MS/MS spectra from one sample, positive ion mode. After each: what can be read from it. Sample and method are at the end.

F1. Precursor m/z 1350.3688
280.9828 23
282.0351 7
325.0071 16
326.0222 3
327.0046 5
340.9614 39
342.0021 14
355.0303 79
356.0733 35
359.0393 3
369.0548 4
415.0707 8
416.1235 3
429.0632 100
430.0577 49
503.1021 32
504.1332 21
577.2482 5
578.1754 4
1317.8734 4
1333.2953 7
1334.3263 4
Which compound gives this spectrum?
Likely siloxane background ion. This scan alone may not settle the call. (p = 0.93). It comes off at 4230 s.

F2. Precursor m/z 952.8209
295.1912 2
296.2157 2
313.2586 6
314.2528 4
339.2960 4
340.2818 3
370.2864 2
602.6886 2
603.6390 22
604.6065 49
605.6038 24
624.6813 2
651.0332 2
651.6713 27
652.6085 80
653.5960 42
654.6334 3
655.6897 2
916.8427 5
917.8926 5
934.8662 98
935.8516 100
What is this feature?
Tentative composition C61H108NO6+. What was isolated is the M+2 isotope of that ion. It comes off at 4231 s.

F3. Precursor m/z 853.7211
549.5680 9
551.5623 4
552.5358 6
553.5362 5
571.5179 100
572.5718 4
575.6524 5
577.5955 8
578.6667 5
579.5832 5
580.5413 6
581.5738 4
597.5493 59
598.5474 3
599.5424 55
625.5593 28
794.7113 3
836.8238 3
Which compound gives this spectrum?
The ion is C53H98NaO6+. This scan alone may not settle the call. It comes off at 4232 s.

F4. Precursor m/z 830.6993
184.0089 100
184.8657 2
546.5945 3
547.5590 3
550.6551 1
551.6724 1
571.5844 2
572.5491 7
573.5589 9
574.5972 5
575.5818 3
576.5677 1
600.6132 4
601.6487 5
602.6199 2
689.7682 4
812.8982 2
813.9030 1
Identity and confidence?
Tentative composition C48H97NO7P+. This scan alone may not settle the call. It comes off at 4234 s.

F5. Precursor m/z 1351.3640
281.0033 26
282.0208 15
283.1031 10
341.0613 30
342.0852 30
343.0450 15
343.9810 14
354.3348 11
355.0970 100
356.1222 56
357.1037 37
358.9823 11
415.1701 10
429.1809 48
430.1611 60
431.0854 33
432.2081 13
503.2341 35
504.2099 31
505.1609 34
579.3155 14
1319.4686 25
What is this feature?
Likely siloxane background ion. This scan alone may not settle the call. (p = 0.89). It comes off at 4235 s.

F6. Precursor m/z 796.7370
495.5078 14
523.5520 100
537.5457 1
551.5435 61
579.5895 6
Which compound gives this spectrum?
Tentative composition C49H98NO6+. This scan alone may not settle the call. It comes off at 4237 s.

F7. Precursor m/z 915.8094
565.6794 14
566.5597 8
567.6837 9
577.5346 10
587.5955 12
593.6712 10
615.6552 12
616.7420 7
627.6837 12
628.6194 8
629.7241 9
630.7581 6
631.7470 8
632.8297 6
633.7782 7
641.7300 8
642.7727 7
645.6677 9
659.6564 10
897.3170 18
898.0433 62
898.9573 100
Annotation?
Tentative composition C57H107N2O6+. Another ion of the same compound would help confirm this. It comes off at 4238 s.

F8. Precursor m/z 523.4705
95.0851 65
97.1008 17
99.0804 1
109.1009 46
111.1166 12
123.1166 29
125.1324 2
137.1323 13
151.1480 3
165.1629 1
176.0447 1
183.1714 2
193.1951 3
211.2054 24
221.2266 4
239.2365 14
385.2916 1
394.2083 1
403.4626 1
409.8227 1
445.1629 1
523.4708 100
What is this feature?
Tentative composition C33H63O4+. It comes off at 4238 s.
Fragment ions: 95.0851: C7H11+; 97.1008: C7H13+; 109.1009: C8H13+; 111.1166: C8H15+; 123.1166: C9H15+; 137.1323: C10H17+; 151.1480: C11H19+; 193.1951: C14H25+; 211.2054: C14H27O+; 221.2266: C16H29+; 239.2365: C16H31O+; 523.4708: C33H63O4+ precursor

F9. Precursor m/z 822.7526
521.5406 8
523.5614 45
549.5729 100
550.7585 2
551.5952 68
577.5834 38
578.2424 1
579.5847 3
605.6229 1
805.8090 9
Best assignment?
Tentative composition C51H100NO6+. This scan alone may not settle the call. It comes off at 4241 s.

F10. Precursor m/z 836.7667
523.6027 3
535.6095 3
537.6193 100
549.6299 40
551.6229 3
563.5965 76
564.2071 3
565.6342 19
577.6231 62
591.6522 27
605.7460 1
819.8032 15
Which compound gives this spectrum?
The ion is C52H102NO6+. This scan alone may not settle the call. It comes off at 4242 s.

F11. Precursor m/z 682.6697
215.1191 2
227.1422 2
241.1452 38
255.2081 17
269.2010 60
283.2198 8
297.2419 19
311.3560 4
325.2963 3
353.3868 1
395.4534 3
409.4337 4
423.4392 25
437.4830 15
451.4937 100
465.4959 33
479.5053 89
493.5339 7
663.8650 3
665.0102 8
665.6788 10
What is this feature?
Tentative composition C43H88NO4+. This scan alone may not settle the call. It comes off at 4243 s.

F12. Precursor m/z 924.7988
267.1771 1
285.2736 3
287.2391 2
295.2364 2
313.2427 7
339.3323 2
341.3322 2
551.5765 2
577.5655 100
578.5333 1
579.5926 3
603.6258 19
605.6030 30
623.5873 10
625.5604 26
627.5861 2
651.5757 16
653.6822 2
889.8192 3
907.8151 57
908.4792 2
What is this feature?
Tentative composition C59H106NO6+. This scan alone may not settle the call. It comes off at 4245 s.

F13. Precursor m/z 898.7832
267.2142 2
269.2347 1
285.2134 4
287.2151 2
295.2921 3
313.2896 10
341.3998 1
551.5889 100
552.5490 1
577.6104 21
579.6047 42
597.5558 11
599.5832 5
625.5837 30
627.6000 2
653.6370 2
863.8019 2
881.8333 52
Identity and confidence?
Tentative composition C57H104NO6+. It comes off at 4245 s.

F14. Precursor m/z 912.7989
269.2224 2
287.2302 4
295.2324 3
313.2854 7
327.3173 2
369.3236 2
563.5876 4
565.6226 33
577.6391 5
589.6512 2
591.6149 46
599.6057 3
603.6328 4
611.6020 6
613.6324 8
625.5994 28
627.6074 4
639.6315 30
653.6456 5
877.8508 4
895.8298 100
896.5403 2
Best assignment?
Tentative composition C58H106NO6+. It comes off at 4247 s.

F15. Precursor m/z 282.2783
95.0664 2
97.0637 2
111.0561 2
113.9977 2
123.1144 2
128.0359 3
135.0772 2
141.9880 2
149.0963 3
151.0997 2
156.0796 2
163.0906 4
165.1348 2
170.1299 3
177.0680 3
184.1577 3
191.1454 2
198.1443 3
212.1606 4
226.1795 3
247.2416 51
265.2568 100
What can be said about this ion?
Tentative composition C18H36NO+. Some main peaks are unassigned, so the spectrum may be mixed. It comes off at 4247 s.

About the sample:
Organism or sample type: Homo sapiens
Instrument: LTQ Orbitrap Velos
Treatment: MERS-CoV delta4b mutant infection
Method: lipidomics, positive mode
Time: 3 hours
Material: Calu-3 2B4 cells
Dataset: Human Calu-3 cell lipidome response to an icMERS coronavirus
